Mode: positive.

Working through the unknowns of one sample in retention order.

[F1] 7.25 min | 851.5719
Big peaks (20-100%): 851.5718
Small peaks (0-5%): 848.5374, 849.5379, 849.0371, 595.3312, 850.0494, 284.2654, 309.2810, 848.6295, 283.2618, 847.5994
Best ion formula, uncertain: C42H84NaO15+. Another ion of the same compound would help confirm this.

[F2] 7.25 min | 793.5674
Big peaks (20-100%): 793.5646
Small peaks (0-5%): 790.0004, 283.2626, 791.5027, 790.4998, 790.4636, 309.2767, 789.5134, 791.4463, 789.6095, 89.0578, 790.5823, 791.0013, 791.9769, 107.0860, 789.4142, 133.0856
Best ion formula, uncertain: C44H83NaO8P+. Another ion of the same compound would help confirm this.

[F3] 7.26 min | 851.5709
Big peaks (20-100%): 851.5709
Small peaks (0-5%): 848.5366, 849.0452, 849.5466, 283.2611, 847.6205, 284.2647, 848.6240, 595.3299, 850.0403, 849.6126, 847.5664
Best ion formula, uncertain: C42H84NaO15+. Another ion of the same compound would help confirm this.

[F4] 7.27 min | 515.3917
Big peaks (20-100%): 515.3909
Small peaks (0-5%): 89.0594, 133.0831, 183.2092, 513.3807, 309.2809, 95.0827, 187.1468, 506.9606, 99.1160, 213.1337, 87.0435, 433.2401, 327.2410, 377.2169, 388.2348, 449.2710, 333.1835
Best ion formula, uncertain: C27H56NaO7+. A better scan would help confirm this.

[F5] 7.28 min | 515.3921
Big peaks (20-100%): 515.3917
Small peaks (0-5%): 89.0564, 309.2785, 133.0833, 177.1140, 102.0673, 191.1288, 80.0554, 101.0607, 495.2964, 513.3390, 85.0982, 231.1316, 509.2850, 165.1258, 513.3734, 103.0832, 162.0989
Best ion formula, uncertain: C27H56NaO7+. A better scan would help confirm this.

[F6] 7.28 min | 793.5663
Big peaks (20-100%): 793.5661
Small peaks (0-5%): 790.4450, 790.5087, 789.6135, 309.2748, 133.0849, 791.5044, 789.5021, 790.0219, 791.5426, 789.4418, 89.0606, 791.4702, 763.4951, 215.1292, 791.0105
Best ion formula, uncertain: C44H83NaO8P+. Another ion of the same compound would help confirm this.

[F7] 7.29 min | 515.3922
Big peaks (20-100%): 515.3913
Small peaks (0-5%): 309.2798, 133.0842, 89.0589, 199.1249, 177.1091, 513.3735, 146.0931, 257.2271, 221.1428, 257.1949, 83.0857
Best ion formula, uncertain: C27H56NaO7+. A better scan would help confirm this.

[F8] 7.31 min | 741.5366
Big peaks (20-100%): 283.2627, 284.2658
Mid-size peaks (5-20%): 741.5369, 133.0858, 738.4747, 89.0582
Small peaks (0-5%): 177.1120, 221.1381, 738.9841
Tentatively CCCCCCCCCCCCCCCC(=O)OCCOCCOCCOCCOCCOCCOCCOCCOCCOCCOCCO or a related isomer (C38H76O13, [M+H]+).
Fragment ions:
- m/z 133.0858 C6H13O3+
- m/z 177.1120 C8H17O4+
- m/z 221.1381 C10H21O5+
- m/z 283.2627 C18H35O2+
- m/z 741.5369 precursor
Chance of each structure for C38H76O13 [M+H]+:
- CCCCCCCCCCCCCCCC(=O)OCCOCCOCCOCCOCCOCCOCCOCCOCCOCCOCCO, p=67%
- other, p=33%

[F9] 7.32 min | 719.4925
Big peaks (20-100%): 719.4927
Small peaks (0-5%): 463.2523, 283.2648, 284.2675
Best ion formula, uncertain: C36H72NaO12+. A better scan would help confirm this.

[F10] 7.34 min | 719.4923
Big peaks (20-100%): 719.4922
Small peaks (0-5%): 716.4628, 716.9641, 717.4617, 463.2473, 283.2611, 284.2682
Best ion formula, uncertain: C36H72NaO12+.

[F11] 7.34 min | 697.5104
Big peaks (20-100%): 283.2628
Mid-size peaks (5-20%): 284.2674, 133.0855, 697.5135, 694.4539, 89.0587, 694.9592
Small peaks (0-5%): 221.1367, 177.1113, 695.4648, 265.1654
Tentatively CCCCCCCCCCCCCCCC(=O)OCCOCCOCCOCCOCCOCCOCCOCCOCCOCCO or a related isomer (C36H72O12, [M+H]+). Likely class: Fatty Acyls.
Fragment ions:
- m/z 89.0587 C4H9O2+
- m/z 133.0855 C6H13O3+
- m/z 283.2628 C18H35O2+
- m/z 697.5135 precursor
Chance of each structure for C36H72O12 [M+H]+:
- CCCCCCCCCCCCCCCC(=O)OCCOCCOCCOCCOCCOCCOCCOCCOCCOCCO, p=62%
- other, p=38%

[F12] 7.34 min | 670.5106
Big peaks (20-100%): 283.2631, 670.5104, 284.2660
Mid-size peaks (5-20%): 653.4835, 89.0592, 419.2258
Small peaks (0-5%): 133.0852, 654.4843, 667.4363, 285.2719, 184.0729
Best ion formula, uncertain: C34H72NO11+. Another ion of the same compound would help confirm this.
Fragment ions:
- m/z 89.0592 C4H9O2+
- m/z 133.0852 C6H13O3+
- m/z 283.2631 C18H35O2+
- m/z 653.4835 C34H69O11+ (NH3 lost)
- m/z 670.5104 precursor

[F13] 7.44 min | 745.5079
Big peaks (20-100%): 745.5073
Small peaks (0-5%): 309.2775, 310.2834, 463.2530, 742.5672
Best ion formula, uncertain: C38H74NaO12+.
Fragment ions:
- m/z 309.2775 C20H37O2+
- m/z 463.2530 C22H39O10+
- m/z 745.5073 precursor
Chance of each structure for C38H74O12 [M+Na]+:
- CCCCCCCCC=CCCCCCCCC(=O)OCCOCCOCCOCCOCCOCCOCCOCCOCCOCCO (in silico), p=13%
- other, p=87%

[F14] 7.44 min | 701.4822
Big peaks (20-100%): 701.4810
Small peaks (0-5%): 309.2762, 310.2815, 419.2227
Tentatively CCCCCCCCC=CCCCCCCCC(=O)OCCOCCOCCOCCOCCOCCOCCOCCOCCO or a related isomer (C36H70O11, [M+Na]+).
Fragment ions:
- m/z 419.2227 C18H36NaO9+
- m/z 701.4810 precursor
Chance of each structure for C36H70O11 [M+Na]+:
- CCCCCCCCC=CCCCCCCCC(=O)OCCOCCOCCOCCOCCOCCOCCOCCOCCO, p=66%
- other, p=34%

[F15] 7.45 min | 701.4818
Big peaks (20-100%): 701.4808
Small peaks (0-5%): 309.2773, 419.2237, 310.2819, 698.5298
[M+Na]+ of C36H70O11; probably CCCCCCCCC=CCCCCCCCC(=O)OCCOCCOCCOCCOCCOCCOCCOCCOCCO or a near isomer.
Fragment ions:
- m/z 309.2773 C20H37O2+
- m/z 701.4808 precursor
Chance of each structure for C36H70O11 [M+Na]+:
- CCCCCCCCC=CCCCCCCCC(=O)OCCOCCOCCOCCOCCOCCOCCOCCOCCO, p=74%
- other, p=26%

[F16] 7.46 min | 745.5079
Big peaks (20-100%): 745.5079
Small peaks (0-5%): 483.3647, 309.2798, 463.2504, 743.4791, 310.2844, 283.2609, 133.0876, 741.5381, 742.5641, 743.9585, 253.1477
Composition C38H74NaO12+; not identified further. A better scan would help confirm this.

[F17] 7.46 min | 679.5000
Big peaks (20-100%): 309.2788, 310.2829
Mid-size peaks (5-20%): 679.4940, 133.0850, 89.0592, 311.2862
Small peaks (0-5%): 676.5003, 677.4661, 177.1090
Best ion formula, uncertain: C36H71O11+. Another ion of the same compound would help confirm this.
Fragment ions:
- m/z 89.0592 C4H9O2+
- m/z 133.0850 C6H13O3+
- m/z 309.2788 C20H37O2+
- m/z 679.4940 precursor

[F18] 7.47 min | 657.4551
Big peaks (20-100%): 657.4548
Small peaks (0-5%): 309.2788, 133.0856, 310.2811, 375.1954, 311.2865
Best ion formula, uncertain: C34H66NaO10+. Likely class: Fatty Acyls.
Fragment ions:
- m/z 309.2788 C20H37O2+
- m/z 375.1954 C16H32NaO8+
- m/z 657.4548 precursor
Chance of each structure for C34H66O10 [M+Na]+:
- CCCCCCCCC=CCCCCCCCC(=O)OCCOCCOCCOCCOCCOCCOCCOCCO, p=40%
- other, p=60%

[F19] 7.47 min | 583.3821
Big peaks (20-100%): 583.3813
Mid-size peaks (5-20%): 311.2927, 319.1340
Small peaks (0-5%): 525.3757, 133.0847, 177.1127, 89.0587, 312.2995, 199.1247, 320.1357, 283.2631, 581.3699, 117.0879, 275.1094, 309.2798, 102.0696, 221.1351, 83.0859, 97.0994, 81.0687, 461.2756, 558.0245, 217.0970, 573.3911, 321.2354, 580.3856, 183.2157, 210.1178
Best ion formula, uncertain: C30H56NaO9+.
Fragment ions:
- m/z 81.0687 C6H9+
- m/z 83.0859 C6H11+
- m/z 89.0587 C4H9O2+
- m/z 133.0847 C6H13O3+
- m/z 275.1094 C10H20NaO7+
- m/z 283.2631 C18H35O2+
- m/z 311.2927 C20H39O2+
- m/z 319.1340 C12H24NaO8+
- m/z 583.3813 precursor
Chance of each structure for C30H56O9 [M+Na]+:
- CCCCCCCCC=CCCCCCCCC(=O)OCCOCCOCCOCCOCCOCC(=O)O (in silico), p=19%
- other, p=81%
